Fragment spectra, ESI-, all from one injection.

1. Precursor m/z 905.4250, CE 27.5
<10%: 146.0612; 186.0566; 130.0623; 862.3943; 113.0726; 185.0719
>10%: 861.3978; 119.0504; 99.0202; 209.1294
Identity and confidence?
Fragments with one fitting formula: 113.0726 C5H9N2O-, 99.0202 C3H3N2O2-. No formula scored well. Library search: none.

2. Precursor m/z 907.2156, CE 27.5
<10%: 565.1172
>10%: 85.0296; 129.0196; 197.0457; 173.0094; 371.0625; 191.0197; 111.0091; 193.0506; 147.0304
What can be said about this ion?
Ion formula probably C40H43O24-. (p = 0.80).
Fragment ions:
  85.0296 C4H5O2-
  111.0091 C5H3O3-
  129.0196 C5H5O4-
  147.0304 C5H7O5-
  173.0094 C6H5O6-
  191.0197 C6H7O7-
  193.0506 C10H9O4-
  197.0457 C9H9O5-
  371.0625 C15H15O11-

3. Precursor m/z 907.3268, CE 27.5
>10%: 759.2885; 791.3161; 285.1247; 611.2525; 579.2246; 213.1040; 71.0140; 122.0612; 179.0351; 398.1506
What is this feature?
Fragments with one fitting formula: 122.0612 C7H8NO-, 71.0140 C3H3O2-. No formula scored well. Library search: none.

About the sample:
Source given for the study: Leonurus japonicus
MS platform: Q Exactive
Study: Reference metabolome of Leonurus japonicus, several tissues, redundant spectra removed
